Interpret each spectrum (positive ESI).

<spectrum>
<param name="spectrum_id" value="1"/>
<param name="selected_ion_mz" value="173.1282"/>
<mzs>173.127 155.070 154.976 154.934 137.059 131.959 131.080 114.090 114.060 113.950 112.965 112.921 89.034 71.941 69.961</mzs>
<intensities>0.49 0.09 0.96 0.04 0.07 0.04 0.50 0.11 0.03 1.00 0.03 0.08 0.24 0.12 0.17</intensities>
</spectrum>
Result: Neutral losses: C3H6 to 131.080. Low-mass fragments fit 131.080 C5H11N2O2+. No confident formula. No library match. RT = 0.8 min

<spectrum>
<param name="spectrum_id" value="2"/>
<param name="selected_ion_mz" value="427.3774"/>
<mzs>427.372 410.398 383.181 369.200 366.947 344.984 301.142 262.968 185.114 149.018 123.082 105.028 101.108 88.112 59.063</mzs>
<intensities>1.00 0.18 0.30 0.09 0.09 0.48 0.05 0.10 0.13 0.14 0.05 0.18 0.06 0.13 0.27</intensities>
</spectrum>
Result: Low-mass fragments fit 101.108 C5H13N2+, 88.112 C5H14N+. No confident formula. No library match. RT = 1.2 min

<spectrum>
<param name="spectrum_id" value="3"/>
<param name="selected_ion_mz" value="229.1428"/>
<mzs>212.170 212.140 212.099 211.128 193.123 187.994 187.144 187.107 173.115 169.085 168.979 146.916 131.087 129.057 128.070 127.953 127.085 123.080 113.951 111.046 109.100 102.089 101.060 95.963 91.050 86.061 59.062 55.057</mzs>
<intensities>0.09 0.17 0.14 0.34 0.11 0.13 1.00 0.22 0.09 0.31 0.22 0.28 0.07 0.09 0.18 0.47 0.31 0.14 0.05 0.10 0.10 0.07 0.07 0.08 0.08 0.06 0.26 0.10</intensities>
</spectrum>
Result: Ion formula probably C12H21O4+. This spectrum alone may not be enough to confirm it. RT = 1.4 min

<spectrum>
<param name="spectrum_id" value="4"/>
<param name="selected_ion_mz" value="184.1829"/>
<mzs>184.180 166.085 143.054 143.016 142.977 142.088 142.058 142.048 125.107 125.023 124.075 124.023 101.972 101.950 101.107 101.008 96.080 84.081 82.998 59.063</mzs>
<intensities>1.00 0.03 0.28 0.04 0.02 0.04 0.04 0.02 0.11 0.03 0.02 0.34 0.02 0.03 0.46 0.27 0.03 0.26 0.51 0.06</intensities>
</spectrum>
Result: Low-mass fragments fit 84.081 C5H10N+. Often a marker: 84.081 (lysine or pipecolate immonium); isomers are possible. No confident formula. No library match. RT = 1.4 min

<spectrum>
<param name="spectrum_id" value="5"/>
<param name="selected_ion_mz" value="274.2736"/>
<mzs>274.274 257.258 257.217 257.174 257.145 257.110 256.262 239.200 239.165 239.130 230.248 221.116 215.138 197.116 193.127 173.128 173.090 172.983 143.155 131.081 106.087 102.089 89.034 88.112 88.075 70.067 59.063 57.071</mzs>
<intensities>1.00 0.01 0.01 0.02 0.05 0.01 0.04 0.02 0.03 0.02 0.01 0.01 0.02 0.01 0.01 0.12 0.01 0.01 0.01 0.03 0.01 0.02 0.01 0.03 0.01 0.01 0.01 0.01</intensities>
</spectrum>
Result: Ion formula probably C16H36NO2+. RT = 1.9 min

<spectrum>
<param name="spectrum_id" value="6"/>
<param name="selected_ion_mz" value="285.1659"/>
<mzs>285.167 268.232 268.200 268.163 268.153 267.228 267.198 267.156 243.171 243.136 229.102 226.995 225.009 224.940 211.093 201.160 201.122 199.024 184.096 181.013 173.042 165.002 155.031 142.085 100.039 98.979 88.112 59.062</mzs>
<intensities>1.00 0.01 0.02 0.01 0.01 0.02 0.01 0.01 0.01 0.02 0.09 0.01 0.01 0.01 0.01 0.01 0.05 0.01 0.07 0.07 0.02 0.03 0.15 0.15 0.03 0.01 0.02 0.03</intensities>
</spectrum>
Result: Neutral losses: C4H8 to 229.102. Low-mass fragments fit 88.112 C5H14N+. No confident formula. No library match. RT = 2.0 min

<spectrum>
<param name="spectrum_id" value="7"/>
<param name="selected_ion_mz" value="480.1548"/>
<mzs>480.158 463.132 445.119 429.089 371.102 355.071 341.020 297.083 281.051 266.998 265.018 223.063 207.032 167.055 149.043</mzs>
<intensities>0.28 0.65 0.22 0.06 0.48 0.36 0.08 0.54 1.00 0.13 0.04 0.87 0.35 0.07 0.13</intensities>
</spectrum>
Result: Neutral losses: NH3 to 463.132, H2O + NH3 to 445.119. No confident formula. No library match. RT = 2.1 min

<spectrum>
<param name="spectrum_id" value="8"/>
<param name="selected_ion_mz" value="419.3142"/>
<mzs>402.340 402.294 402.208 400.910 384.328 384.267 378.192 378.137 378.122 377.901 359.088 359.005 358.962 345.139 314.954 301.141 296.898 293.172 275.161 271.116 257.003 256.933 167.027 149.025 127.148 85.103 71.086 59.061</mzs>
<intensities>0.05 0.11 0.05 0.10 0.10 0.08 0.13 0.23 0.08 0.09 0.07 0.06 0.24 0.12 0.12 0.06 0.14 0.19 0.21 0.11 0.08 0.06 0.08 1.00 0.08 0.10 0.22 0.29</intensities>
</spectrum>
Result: Low-mass fragments fit 127.148 C9H19+, 71.086 C5H11+, 59.061 C2H7N2+. No confident formula. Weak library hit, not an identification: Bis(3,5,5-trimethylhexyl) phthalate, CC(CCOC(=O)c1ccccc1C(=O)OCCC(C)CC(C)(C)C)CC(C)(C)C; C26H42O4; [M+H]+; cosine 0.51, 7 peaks. RT = 2.3 min

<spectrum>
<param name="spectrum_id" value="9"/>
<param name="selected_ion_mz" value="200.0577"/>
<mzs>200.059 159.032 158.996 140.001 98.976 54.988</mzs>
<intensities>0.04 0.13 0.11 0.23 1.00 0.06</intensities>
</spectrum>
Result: Reads as calcium adduct ion (CaC7H14NO3+). Estimated probability 0.58. RT = 2.7 min

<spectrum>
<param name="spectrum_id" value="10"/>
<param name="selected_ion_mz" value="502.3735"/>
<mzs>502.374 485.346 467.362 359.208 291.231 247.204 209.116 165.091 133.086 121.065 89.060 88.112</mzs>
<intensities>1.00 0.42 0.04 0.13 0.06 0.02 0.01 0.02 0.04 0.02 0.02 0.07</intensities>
<ann>"C27H52NO7+ precursor" "C27H49O7+ (NH3 lost)" "" "C18H31O7+ (C9H21N lost)" "" "" "" "C10H13O2+" "" "C8H9O+" "" ""</ann>
</spectrum>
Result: Tentatively CCCCCCC(C)(C)c1ccc(OCCOCCOCCOCCOCCOCCO)cc1 or a related isomer (C27H48O7, [M+NH4]+). Estimated probability 0.52. RT = 2.9 min.
Ranked candidates for C27H48O7 [M+NH4]+: CCCCCCC(C)(C)c1ccc(OCCOCCOCCOCCOCCOCCO)cc1, p=0.24; CCCCCCCCCc1ccc(OCCOCCOCCOCCOCCOCCO)cc1, p=0.19; other, p=0.57

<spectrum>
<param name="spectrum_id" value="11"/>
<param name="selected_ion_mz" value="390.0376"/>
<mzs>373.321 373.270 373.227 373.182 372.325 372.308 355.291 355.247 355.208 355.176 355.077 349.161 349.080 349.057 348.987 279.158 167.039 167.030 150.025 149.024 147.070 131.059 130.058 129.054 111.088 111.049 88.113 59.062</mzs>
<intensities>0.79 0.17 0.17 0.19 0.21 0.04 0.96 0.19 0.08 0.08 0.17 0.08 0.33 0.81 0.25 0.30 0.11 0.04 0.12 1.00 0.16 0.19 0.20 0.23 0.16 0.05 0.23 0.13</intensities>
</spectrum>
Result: Low-mass fragments fit 88.113 C5H14N+, 59.062 C2H7N2+. No confident formula. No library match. RT = 3.9 min

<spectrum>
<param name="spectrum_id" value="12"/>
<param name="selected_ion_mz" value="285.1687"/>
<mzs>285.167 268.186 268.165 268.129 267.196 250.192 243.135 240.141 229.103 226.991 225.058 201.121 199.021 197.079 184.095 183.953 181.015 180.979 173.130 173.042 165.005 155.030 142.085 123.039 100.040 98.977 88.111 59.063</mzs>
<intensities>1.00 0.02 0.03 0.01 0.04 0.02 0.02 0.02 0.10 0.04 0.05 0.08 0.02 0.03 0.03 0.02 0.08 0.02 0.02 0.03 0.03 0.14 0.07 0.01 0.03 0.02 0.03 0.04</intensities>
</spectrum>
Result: Low-mass fragments fit 88.111 C5H14N+. No confident formula. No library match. RT = 4.6 min

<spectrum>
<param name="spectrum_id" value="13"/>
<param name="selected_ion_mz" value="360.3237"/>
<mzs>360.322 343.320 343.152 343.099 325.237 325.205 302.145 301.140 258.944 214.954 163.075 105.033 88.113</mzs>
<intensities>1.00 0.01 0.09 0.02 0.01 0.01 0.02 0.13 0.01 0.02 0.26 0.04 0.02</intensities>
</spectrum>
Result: Composition C22H43NNaO+; not identified further. Another ion of the same compound would help confirm this. RT = 4.6 min

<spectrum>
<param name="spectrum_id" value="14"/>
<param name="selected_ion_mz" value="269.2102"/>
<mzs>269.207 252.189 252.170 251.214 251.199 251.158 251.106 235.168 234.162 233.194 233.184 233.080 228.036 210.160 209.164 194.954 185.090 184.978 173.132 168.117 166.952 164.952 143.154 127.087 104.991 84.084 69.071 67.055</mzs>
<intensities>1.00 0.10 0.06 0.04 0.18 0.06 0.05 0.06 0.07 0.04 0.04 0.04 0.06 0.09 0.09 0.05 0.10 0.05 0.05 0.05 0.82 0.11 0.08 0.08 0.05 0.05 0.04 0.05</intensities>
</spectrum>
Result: Neutral losses: H2O to 251.199. Low-mass fragments fit 69.071 C5H9+, 67.055 C5H7+. No confident formula. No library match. RT = 4.9 min

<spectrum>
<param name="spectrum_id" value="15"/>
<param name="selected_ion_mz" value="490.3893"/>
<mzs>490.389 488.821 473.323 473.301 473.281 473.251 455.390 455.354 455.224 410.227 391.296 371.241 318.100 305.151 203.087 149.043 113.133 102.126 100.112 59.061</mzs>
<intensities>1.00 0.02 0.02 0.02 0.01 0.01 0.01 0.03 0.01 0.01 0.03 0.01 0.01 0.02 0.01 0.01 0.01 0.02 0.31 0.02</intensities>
<ann>"C30H52NO4+ precursor" "" "" "" "" "" "" "C30H47O3+ (H2O + NH3 lost)" "" "" "C28H39O+ (C2H13NO3 lost)" "" "" "" "" "" "C8H17+" "" "C6H14N+" ""</ann>
</spectrum>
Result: Ion C30H52NO4+, likely [M+H]+ of C30H51NO4; structure open. A better scan would help confirm this. Estimated probability 0.77. RT = 5.4 min

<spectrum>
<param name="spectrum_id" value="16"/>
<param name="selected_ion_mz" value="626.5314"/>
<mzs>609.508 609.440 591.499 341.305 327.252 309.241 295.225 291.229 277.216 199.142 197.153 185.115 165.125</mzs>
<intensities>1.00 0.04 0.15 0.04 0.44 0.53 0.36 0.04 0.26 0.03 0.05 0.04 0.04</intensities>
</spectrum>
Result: Neutral losses: NH3 to 609.508, H2O + NH3 to 591.499. Candidate ion formulas, none certain: C37H72NO6+ (83% of fragment height). The first would be C37H68O6 as [M+NH4]+. Under C37H72NO6+: assigned ions: 609.508 C37H69O6+, 591.499 C37H67O5+, 327.252 C19H35O4+, 309.241 C19H33O3+, 295.225 C18H31O3+, 277.216 C18H29O2+, 197.153 C12H21O2+, 185.115 C10H17O3+. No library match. RT = 6.5 min

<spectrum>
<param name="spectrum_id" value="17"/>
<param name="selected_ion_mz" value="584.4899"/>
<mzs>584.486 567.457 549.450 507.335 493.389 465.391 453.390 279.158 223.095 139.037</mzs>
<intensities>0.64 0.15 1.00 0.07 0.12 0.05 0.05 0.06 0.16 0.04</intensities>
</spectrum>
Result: Neutral losses: H2O + NH3 to 549.450. Candidate ion formulas, none certain: C34H66NO6+ (73% of fragment height). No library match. RT = 6.9 min

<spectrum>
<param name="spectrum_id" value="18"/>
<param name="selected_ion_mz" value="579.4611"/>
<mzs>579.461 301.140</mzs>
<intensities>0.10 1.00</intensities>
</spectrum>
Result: Candidate ion formulas, none certain: C35H63O6+ (100% of fragment height). The first would be C35H62O6 as [M+H]+. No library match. RT = 7.0 min

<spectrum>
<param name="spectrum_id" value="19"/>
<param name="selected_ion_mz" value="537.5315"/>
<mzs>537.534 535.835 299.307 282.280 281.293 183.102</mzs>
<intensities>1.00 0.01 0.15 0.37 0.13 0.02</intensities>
<ann>"C34H69N2O2+ precursor" "" "C18H39N2O+" "C18H36NO+" "C18H37N2+" ""</ann>
</spectrum>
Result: Likely N-[2-(hexadecanoylamino)ethyl]hexadecanamide, CCCCCCCCCCCCCCCC(=O)NCCNC(=O)CCCCCCCCCCCCCCC or a close isomer (C34H68N2O2, [M+H]+). Likely class: Fatty Acyls. Estimated probability 0.72. RT = 7.2 min.
Ranked candidates for C34H68N2O2 [M+H]+: N-[2-(hexadecanoylamino)ethyl]hexadecanamide, CCCCCCCCCCCCCCCC(=O)NCCNC(=O)CCCCCCCCCCCCCCC, p=0.72; 2-hexyl-N-[2-(2-hexyldecanoylamino)ethyl]decanamide, CCCCCCCCC(CCCCCC)C(=O)NCCNC(=O)C(CCCCCC)CCCCCCCC, p=0.04; other, p=0.24

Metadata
Organism: Mus musculus
Method: positive mode
Genotype: wild type
Material: tibialis anterior skeletal muscle
Dataset: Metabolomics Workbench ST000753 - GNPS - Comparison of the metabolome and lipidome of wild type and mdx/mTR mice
